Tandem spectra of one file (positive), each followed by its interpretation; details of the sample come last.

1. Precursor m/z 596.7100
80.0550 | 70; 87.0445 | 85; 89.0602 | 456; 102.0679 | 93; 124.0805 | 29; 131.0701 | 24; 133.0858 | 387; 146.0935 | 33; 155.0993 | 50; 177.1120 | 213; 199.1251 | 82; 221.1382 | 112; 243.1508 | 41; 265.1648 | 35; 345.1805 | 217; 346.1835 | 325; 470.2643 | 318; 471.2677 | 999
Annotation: By mass alone: 89.0602 C4H9O2+, 87.0445 C4H7O2+. Eluted at 4.3 min.

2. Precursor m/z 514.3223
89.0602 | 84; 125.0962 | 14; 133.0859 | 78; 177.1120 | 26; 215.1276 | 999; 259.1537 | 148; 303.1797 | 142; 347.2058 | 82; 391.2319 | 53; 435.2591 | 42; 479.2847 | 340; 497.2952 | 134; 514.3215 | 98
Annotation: By mass alone: 89.0602 C4H9O2+. Eluted at 4.3 min.

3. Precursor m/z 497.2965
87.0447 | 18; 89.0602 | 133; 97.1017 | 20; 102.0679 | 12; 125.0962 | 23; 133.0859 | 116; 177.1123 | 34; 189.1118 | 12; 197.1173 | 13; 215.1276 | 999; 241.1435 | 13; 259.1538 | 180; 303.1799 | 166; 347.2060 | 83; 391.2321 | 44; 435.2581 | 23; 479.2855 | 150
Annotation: By mass alone: 89.0602 C4H9O2+. Eluted at 4.3 min.

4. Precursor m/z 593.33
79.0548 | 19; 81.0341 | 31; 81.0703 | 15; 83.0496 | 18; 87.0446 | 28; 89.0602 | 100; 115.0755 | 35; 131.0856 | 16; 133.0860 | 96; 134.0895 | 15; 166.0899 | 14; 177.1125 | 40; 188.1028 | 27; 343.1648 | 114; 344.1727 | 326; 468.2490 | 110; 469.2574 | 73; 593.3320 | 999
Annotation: By mass alone: 131.0856 C10H11+, 89.0602 C4H9O2+, 87.0446 C4H7O2+, 83.0496 C5H7O+, 81.0341 C5H5O+, 79.0548 C6H7+. Eluted at 4.3 min.

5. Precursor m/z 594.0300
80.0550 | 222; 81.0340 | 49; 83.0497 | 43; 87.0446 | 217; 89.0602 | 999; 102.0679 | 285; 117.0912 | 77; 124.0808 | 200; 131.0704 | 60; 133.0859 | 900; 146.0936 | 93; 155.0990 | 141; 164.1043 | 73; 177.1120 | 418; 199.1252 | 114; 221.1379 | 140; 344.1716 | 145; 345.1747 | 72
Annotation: By mass alone: 89.0602 C4H9O2+, 87.0446 C4H7O2+. Eluted at 4.3 min.

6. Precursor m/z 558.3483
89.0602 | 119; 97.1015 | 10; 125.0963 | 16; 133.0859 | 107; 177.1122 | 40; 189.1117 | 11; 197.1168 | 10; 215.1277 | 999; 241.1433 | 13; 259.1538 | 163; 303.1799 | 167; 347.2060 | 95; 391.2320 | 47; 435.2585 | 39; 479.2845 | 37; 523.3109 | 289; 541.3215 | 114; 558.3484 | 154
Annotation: By mass alone: 89.0602 C4H9O2+. Eluted at 4.4 min.

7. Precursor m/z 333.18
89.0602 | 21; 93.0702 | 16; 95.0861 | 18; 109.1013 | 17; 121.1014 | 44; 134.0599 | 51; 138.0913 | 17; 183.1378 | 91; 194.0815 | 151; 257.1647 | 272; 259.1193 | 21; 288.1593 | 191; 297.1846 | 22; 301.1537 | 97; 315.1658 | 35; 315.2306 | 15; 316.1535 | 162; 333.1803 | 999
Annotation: By mass alone: 121.1014 C9H13+, 109.1013 C8H13+, 95.0861 C7H11+, 93.0702 C7H9+, 89.0602 C4H9O2+. Eluted at 4.4 min.

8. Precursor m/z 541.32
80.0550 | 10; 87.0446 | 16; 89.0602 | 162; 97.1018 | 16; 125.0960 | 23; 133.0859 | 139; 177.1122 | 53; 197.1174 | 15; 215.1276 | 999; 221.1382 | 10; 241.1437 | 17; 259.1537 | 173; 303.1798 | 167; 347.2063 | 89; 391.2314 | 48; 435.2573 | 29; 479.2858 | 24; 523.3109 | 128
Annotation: By mass alone: 89.0602 C4H9O2+. Eluted at 4.4 min.

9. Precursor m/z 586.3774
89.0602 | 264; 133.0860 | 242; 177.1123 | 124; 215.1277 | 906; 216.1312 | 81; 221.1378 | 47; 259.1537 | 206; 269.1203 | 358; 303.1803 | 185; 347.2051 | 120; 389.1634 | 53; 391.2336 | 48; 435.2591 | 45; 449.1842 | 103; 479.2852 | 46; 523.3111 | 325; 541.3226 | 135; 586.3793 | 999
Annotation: By mass alone: 89.0602 C4H9O2+. Eluted at 4.4 min.

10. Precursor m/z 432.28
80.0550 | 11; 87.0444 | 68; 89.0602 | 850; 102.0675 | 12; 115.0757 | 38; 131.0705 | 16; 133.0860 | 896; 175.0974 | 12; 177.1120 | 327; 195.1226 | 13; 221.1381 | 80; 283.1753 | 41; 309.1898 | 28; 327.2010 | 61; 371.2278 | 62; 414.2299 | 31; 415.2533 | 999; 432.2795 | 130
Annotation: By mass alone: 89.0602 C4H9O2+, 87.0444 C4H7O2+. Eluted at 4.4 min.

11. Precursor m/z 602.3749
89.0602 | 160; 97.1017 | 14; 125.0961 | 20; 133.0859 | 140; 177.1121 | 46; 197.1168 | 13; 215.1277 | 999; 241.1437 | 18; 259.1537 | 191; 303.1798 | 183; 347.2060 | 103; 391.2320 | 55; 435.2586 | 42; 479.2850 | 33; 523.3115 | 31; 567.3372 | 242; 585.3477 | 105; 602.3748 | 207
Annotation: By mass alone: 89.0602 C4H9O2+. Eluted at 4.4 min.

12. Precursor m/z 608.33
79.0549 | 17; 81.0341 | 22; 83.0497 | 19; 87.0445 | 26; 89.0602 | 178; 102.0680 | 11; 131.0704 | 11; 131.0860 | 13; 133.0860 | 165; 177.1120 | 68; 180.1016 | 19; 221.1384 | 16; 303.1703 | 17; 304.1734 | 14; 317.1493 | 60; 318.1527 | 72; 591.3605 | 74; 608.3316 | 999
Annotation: By mass alone: 131.0860 C10H11+, 89.0602 C4H9O2+, 87.0445 C4H7O2+, 83.0497 C5H7O+, 81.0341 C5H5O+, 79.0549 C6H7+. Eluted at 4.4 min.

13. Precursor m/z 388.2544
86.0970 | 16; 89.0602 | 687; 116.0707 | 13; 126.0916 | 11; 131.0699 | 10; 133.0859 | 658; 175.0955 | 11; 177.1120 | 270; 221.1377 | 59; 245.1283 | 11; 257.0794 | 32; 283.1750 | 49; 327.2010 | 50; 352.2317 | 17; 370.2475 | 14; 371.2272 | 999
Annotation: By mass alone: 89.0602 C4H9O2+. Eluted at 4.4 min.

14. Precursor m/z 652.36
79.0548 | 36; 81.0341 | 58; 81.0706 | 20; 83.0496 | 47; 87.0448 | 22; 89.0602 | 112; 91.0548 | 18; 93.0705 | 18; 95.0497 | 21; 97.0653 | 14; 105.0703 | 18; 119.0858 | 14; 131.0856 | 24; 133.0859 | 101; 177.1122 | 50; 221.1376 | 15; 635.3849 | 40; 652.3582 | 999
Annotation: By mass alone: 131.0856 C10H11+, 119.0858 C9H11+, 105.0703 C8H9+, 97.0653 C6H9O+, 95.0497 C6H7O+, 93.0705 C7H9+, 91.0548 C7H7+, 89.0602 C4H9O2+, 87.0448 C4H7O2+, 83.0496 C5H7O+, 81.0706 C6H9+, 81.0341 C5H5O+, 79.0548 C6H7+. Eluted at 4.4 min.

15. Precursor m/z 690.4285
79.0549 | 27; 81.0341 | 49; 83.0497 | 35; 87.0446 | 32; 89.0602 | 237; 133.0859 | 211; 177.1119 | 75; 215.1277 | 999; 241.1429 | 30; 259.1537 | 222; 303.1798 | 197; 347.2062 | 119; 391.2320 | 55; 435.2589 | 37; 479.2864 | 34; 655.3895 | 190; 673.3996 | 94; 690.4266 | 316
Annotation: By mass alone: 89.0602 C4H9O2+. Eluted at 4.5 min.

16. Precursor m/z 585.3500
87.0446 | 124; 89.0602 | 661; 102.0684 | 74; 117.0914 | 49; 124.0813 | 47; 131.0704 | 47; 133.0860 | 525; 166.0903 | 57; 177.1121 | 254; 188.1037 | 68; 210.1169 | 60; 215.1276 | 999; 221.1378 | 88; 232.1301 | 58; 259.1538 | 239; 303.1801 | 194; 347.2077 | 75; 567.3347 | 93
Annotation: By mass alone: 89.0602 C4H9O2+, 87.0446 C4H7O2+. Eluted at 4.5 min.

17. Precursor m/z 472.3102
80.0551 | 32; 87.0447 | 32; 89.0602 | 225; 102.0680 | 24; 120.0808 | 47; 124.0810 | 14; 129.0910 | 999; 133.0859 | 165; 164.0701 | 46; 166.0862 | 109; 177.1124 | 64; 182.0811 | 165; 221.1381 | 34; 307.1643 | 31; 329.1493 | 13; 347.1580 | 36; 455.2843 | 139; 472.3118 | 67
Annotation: By mass alone: 89.0602 C4H9O2+. Eluted at 4.5 min.

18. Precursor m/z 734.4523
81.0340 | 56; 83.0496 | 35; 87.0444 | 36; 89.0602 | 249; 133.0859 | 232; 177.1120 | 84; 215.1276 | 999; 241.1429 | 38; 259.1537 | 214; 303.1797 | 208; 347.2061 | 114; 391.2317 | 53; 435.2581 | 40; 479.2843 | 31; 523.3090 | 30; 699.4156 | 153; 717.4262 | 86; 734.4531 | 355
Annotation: By mass alone: 89.0602 C4H9O2+, 81.0340 C5H5O+. Eluted at 4.5 min.

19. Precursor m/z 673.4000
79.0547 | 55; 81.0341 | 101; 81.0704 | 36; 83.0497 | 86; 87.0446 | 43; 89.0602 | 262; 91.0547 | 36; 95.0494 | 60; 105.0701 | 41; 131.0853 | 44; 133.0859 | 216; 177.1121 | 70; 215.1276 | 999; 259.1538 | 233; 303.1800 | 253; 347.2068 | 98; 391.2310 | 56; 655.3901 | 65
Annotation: By mass alone: 95.0494 C6H7O+, 89.0602 C4H9O2+, 83.0497 C5H7O+, 81.0341 C5H5O+, 79.0547 C6H7+. Eluted at 4.5 min.

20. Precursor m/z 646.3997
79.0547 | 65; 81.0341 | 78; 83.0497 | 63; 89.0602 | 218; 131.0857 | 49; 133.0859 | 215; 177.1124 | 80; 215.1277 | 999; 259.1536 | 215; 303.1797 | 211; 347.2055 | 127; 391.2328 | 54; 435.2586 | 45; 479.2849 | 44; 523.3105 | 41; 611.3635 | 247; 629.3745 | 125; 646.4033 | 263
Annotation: By mass alone: 89.0602 C4H9O2+, 83.0497 C5H7O+, 81.0341 C5H5O+, 79.0547 C6H7+. Eluted at 4.5 min.

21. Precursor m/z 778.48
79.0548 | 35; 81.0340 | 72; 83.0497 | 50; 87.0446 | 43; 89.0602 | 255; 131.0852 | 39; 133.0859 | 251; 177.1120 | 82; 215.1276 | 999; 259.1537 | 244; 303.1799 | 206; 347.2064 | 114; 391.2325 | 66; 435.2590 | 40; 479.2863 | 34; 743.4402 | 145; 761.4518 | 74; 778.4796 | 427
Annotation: By mass alone: 89.0602 C4H9O2+, 83.0497 C5H7O+, 81.0340 C5H5O+. Eluted at 4.5 min.

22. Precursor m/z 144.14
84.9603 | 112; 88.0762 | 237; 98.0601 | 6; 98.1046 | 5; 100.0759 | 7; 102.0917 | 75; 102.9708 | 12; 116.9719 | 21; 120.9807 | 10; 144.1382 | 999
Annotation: By mass alone: 102.0917 C5H12NO+, 88.0762 C4H10NO+. Eluted at 4.5 min.

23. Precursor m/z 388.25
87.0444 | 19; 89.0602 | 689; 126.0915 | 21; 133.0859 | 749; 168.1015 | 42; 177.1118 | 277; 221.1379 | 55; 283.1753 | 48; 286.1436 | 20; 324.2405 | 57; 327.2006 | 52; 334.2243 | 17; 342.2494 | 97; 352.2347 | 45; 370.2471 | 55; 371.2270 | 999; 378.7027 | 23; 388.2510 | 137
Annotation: By mass alone: 89.0602 C4H9O2+. Eluted at 4.5 min.

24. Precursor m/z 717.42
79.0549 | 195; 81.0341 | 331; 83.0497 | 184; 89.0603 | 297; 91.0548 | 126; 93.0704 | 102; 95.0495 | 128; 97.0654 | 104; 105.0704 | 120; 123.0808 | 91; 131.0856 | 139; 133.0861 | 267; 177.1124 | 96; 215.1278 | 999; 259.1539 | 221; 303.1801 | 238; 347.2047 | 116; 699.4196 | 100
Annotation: By mass alone: 131.0856 C10H11+, 123.0808 C8H11O+, 105.0704 C8H9+, 97.0654 C6H9O+, 95.0495 C6H7O+, 93.0704 C7H9+, 91.0548 C7H7+, 89.0603 C4H9O2+, 83.0497 C5H7O+, 81.0341 C5H5O+, 79.0549 C6H7+. Eluted at 4.5 min.

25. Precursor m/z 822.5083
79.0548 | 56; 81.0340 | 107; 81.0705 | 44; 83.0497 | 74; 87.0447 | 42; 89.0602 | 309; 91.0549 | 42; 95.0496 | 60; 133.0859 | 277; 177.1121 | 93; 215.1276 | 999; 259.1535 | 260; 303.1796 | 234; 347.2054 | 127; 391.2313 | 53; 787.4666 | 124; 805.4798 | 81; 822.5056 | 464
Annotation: By mass alone: 95.0496 C6H7O+, 89.0602 C4H9O2+, 83.0497 C5H7O+, 81.0340 C5H5O+, 79.0548 C6H7+. Eluted at 4.6 min.

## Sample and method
Sample origin: Homo sapiens
Mass spectrometer: Q Exactive
Material: feces
Method: Q Exactive
Dataset: AMG SeedGrant
MassIVE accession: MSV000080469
